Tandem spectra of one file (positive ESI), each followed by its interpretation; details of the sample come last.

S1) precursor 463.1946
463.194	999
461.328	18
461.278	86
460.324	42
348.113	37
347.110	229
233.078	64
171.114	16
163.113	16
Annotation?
C22H32NaO9+; most likely C22H32O9 as [M+Na]+. No structure assigned. This scan alone may not settle the call. Retention 320 s.
Annotated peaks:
  163.113 C11H15O+
  347.110 C16H20NaO7+
  463.194 precursor

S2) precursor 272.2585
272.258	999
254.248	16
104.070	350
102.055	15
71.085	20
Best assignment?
[M+H]+ of C16H33NO2; probably 2-(Dodecyldimethylammonio)acetate, CCCCCCCCCCCC[N+](C)(C)CC(=O)[O-] or a near isomer. Likely class: Carboxylic acids and derivatives. Retention 323 s.
Structure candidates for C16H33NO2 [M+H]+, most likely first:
  2-(Dodecyldimethylammonio)acetate, CCCCCCCCCCCC[N+](C)(C)CC(=O)[O-], p=0.78
  none of these, p=0.22
Annotated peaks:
  71.085 C5H11+
  102.055 C4H8NO2+
  104.070 C4H10NO2+
  254.248 C16H32NO+ (loss of H2O)
  272.258 precursor

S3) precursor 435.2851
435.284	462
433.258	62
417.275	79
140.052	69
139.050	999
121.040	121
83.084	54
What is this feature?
C24H39N2O5+; most likely C24H38N2O5 as [M+H]+. No structure assigned. Retention 323 s.
Annotated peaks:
  83.084 C6H11+
  121.040 C6H5N2O+
  139.050 C6H7N2O2+
  417.275 C24H37N2O4+ (loss of H2O)
  435.284 precursor

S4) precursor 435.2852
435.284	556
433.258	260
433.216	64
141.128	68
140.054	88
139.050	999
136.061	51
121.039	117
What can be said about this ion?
Ion formula probably C24H39N2O5+. Retention 325 s.
Annotated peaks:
  121.039 C6H5N2O+
  136.061 C4H10NO4+
  139.050 C6H7N2O2+
  141.128 C9H17O+
  435.284 precursor

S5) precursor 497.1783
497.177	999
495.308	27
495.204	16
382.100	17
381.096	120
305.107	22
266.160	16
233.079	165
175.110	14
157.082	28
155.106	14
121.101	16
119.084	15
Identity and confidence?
C25H30NaO9+; most likely C25H30O9 as [M+Na]+. No structure assigned. Likely class: Benzene and substituted derivatives. Retention 336 s.
Annotated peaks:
  121.101 C9H13+
  157.082 C6H14NaO3+
  381.096 C19H18NaO7+
  497.177 precursor

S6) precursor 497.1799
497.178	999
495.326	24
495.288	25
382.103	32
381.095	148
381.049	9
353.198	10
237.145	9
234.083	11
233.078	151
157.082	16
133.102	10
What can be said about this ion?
C25H30NaO9+; most likely C25H30O9 as [M+Na]+. No structure assigned. Retention 338 s.
Annotated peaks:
  133.102 C10H13+
  157.082 C6H14NaO3+
  381.095 C19H18NaO7+
  497.178 precursor

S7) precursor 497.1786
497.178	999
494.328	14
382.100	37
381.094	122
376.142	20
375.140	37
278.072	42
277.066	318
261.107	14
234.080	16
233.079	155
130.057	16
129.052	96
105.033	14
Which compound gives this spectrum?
C25H30NaO9+; most likely C25H30O9 as [M+Na]+. No structure assigned. Likely class: Benzene and substituted derivatives. Retention 341 s.
Annotated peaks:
  105.033 C7H5O+
  261.107 C13H18NaO4+
  277.066 C12H14NaO6+
  381.094 C19H18NaO7+
  497.178 precursor

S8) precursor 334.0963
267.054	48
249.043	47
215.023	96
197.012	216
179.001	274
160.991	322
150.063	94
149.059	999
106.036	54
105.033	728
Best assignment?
No confident match or formula. Retention 359 s.

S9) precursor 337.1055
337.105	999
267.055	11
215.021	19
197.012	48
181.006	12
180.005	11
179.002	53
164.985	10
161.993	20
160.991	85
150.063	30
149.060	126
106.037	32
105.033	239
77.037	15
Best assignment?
[M+Na]+ of C18H18O5, probably Diethylene glycol dibenzoate, O=C(OCCOCCOC(=O)c1ccccc1)c1ccccc1. Likely class: Benzene and substituted derivatives. Retention 360 s.
Structure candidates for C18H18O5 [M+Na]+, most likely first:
  Diethylene glycol dibenzoate, O=C(OCCOCCOC(=O)c1ccccc1)c1ccccc1, p=0.87
  none of these, p=0.13
Annotated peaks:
  105.033 C7H5O+ benzoyl
  149.060 C9H9O2+ (*CCOC(=O)c1ccccc1)
  337.105 precursor

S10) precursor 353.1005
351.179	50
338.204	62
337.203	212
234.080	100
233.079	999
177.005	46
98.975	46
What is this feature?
C18H18NaO6+; most likely C18H18O6 as [M+Na]+. No structure assigned. Retention 372 s.
Structure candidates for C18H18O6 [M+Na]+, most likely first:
  4-(2-hydroxybenzoyl)oxybutyl 2-hydroxybenzoate, O=C(OCCCCOC(=O)c1ccccc1O)c1ccccc1O (in silico), p=0.07
  3-(2-hydroxybenzoyl)oxybutyl 2-hydroxybenzoate, CC(CCOC(=O)c1ccccc1O)OC(=O)c1ccccc1O, p=0.05
  none of these, p=0.88

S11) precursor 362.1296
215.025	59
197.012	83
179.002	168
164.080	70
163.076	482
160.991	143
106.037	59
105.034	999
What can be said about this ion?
No confident match or formula. Retention 395 s.

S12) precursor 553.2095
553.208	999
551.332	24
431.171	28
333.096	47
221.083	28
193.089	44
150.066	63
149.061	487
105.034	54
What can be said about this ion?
Ion formula probably C28H34NaO10+. This scan alone may not settle the call. Retention 401 s.
Structure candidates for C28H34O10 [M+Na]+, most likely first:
  bis[2-(2-benzoyloxyethoxy)ethyl] hexanedioate, O=C(CCCCC(=O)OCCOCCOC(=O)c1ccccc1)OCCOCCOC(=O)c1ccccc1, p=0.34
  none of these, p=0.66
Annotated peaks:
  105.034 C7H5O+
  149.061 C9H9O2+
  553.208 precursor

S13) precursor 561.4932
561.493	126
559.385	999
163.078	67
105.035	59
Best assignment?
Ion formula probably C36H65O4+. This scan alone may not settle the call. Much of the strong signal is not assigned to this ion. Retention 403 s.

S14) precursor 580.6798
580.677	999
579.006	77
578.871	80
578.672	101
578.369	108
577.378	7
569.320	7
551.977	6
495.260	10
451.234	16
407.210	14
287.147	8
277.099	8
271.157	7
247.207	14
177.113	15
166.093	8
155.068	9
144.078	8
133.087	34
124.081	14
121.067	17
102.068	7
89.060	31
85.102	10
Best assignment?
Fragments with one fitting formula: 89.060 C4H9O2+, 85.102 C6H13+. Retention 410 s.

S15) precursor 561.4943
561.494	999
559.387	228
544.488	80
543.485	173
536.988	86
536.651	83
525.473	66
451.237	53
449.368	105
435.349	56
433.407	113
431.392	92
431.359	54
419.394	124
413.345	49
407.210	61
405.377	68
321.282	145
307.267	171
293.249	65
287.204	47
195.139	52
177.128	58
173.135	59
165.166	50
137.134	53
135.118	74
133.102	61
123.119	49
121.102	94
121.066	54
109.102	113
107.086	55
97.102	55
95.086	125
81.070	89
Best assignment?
Ion formula probably C36H65O4+. This scan alone may not settle the call. Retention 413 s.

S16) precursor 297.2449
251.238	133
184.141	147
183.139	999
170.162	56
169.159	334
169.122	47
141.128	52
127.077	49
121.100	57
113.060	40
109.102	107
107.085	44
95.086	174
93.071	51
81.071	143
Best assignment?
C18H33O3+; most likely C18H32O3 as [M+H]+. No structure assigned. Retention 422 s.
Annotated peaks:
  81.071 C6H9+
  93.071 C7H9+
  95.086 C7H11+
  107.085 C8H11+
  109.102 C8H13+
  113.060 C6H9O2+
  121.100 C9H13+
  141.128 C9H17O+
  169.122 C10H17O2+
  169.159 C11H21O+
  183.139 C11H19O2+
  251.238 C17H31O+ (loss of CH2O2)

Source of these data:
Sample origin: Homo sapiens
Mass spectrometer: maXis
Material: rectal swab
Method: C18 RP-UHPLC, positive, Bruker maXis Impact
Treatment: after probiotic supplement
Clinical group: pregnant
Project: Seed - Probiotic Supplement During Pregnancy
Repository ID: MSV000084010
